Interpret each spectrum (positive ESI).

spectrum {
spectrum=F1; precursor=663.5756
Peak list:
Ion at 147.1154, int. 21 | Ion at 161.1307, int. 26 | Ion at 243.2097, int. 23
Ion at 277.2159, int. 137 (C18H29O2+) | Ion at 295.2267, int. 326 (C18H31O3+) | Ion at 369.3523, int. 999 (C27H45+)
Ion at 495.2669, int. 25 | Ion at 551.3296, int. 33 | Ion at 607.3950, int. 39
Ion at 663.5735, int. 439 (C45H75O3+ precursor)
}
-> Likely formula C45H74O3 ([M+H]+, ion C45H75O3+). Class: Steroids and steroid derivatives. Observed at 9.5 min.
Structure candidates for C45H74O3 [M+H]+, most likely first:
CCCCCc1oc(CCCCCCC(=O)OC2CCC3(C)C(=CCC4C3CCC3(C)C(C(C)CCCC(C)C)CCC43)C2)c(C)c1C, p=0.14
something else, p=0.86

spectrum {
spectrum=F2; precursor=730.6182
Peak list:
Ion at 161.1311, int. 23 | Ion at 327.2328, int. 40 (C22H31O2+) | Ion at 367.3372, int. 45 (C27H43+)
Ion at 369.3526, int. 999 (C27H45+) | Ion at 695.5779, int. 241 (C49H75O2+ (H2O + NH3 lost)) | Ion at 730.6127, int. 406 (C49H80NO3+ precursor)
}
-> Likely the lipid CE 22:6;O (C49H76O3, [M+NH4]+). Observed at 9.2 min.

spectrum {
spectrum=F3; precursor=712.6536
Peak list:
Ion at 343.2281, int. 63 | Ion at 344.2270, int. 58 | Ion at 411.3452, int. 90 (C25H47O4+)
Ion at 439.3786, int. 294 (C27H51O4+) | Ion at 467.4088, int. 257 (C29H55O4+) | Ion at 495.4408, int. 461 (C31H59O4+)
Ion at 523.4690, int. 84 (C33H63O4+) | Ion at 551.5056, int. 71 (C35H67O4+) | Ion at 579.5295, int. 22 (C37H71O4+)
Ion at 712.6462, int. 999 (C43H86NO6+ precursor)
}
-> Tentative composition C43H86NO6+. Observed at 9.5 min.

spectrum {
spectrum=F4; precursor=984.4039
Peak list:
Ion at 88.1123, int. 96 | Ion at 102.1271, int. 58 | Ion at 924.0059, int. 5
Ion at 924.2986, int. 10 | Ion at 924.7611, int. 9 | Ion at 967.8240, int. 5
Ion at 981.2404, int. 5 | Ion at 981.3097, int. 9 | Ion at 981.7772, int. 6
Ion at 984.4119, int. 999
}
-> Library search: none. No confident formula. By mass alone: 102.1271 C6H16N+, 88.1123 C5H14N+. Observed at 10.5 min.

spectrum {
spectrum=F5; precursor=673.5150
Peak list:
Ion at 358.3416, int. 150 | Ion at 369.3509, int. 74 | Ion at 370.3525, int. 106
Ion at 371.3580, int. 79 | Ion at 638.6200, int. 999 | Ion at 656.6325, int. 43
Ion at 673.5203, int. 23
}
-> Likely inorganic or metal-containing ion. Observed at 9.3 min.

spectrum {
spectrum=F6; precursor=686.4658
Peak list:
Ion at 113.1323, int. 26 | Ion at 149.0225, int. 285 (C8H5O3+) | Ion at 167.0336, int. 79 (C8H7O4+)
Ion at 205.0856, int. 96 (C12H13O3+) | Ion at 261.1509, int. 41 | Ion at 279.1594, int. 414 (C16H23O4+)
Ion at 391.2862, int. 999 | Ion at 408.3147, int. 44 | Ion at 686.4658, int. 157 (C40H64NO8+ precursor)
}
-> Tentative composition C40H64NO8+. Another ion of the same compound would help confirm this. Observed at 9.3 min.

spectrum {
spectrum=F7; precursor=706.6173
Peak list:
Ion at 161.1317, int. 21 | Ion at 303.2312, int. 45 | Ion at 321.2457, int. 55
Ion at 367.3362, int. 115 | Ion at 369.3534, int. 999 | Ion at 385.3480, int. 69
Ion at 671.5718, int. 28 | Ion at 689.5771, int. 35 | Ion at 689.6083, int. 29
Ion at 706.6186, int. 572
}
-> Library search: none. Formula candidates: C47H80NO3+ (score 0.52, explains 97%). Assuming C47H80NO3+: fragment formulas: 385.3480 C27H45O+, 369.3534 C27H45+, 367.3362 C27H43+, 303.2312 C20H31O2+. Observed at 9.8 min.

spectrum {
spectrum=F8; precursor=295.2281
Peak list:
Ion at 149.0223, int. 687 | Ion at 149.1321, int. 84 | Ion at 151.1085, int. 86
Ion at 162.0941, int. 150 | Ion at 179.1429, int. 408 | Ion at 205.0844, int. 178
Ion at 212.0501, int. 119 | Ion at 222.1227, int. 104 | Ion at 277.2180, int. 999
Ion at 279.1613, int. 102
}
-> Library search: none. No confident formula. By mass alone: 149.1321 C11H17+. Observed at 9.5 min.

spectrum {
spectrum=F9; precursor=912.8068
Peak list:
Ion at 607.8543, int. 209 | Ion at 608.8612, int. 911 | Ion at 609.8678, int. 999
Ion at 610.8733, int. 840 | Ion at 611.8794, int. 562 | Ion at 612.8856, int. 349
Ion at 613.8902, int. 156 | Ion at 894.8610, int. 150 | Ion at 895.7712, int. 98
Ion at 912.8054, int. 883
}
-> Tentative composition C58H106NO6+. Some main peaks are unassigned, so the spectrum may be mixed. Observed at 10.5 min.

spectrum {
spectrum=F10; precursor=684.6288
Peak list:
Ion at 243.2094, int. 26 (C18H27+) | Ion at 287.2721, int. 17 | Ion at 369.3516, int. 626 (C27H45+)
Ion at 387.3655, int. 24 | Ion at 428.3675, int. 25 | Ion at 467.4080, int. 34
Ion at 649.5986, int. 109 | Ion at 666.6247, int. 19 | Ion at 667.6582, int. 22
Ion at 684.6288, int. 999 (C45H82NO3+ precursor)
}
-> Likely formula C45H78O3 ([M+NH4]+, ion C45H82NO3+). Class: Steroids and steroid derivatives. Observed at 10.0 min.

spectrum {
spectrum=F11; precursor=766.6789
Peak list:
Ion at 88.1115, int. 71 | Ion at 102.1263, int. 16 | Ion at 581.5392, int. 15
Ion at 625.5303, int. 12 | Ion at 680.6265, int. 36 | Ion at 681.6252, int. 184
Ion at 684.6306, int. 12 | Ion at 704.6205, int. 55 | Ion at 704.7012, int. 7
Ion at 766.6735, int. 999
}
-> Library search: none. No confident formula. By mass alone: 102.1263 C6H16N+, 88.1115 C5H14N+. Observed at 9.3 min.

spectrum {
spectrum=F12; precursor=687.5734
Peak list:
Ion at 149.0227, int. 19 | Ion at 161.1313, int. 15 | Ion at 279.1592, int. 21
Ion at 280.1626, int. 15 | Ion at 301.2168, int. 35 (C20H29O2+) | Ion at 319.2277, int. 227 (C20H31O3+)
Ion at 369.3535, int. 559 (C27H45+) | Ion at 391.2864, int. 45 | Ion at 392.2898, int. 66
Ion at 687.5743, int. 999 (C47H75O3+ precursor)
}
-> Likely formula C47H74O3 ([M+H]+, ion C47H75O3+). This scan alone may not settle the call. Observed at 9.4 min.

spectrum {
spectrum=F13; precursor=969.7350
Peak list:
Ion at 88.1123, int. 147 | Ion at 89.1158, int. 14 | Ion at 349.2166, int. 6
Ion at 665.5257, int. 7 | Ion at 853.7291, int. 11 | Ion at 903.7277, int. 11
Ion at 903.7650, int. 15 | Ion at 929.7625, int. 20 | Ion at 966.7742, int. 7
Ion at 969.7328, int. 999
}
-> Tentative composition C61H102KO6+. Another ion of the same compound would help confirm this. Observed at 10.4 min.

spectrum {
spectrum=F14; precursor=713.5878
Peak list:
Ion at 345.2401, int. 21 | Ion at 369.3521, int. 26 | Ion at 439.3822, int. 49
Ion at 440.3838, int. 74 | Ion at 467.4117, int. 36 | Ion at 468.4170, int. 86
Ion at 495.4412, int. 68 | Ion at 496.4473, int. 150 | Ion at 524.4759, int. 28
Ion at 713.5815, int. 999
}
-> Tentative composition C47H78NaO3+. Another ion of the same compound would help confirm this. Observed at 9.5 min.

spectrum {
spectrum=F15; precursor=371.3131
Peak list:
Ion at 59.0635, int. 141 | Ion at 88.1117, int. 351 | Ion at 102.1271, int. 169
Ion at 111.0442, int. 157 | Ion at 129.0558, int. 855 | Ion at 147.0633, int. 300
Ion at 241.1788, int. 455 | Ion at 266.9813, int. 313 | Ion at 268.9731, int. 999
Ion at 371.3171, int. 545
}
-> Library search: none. No confident formula. By mass alone: 102.1271 C6H16N+, 88.1117 C5H14N+. Observed at 10.3 min.

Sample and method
Organism: Mus musculus
Study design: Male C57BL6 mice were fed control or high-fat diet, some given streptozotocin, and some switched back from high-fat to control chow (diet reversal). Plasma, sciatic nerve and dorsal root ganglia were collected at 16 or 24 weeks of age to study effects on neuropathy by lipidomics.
Sample metadata: time: 24 weeks of age; strain: C57BL/6; treatment: high-fat diet, diet reversed to control; material: plasma
Dataset: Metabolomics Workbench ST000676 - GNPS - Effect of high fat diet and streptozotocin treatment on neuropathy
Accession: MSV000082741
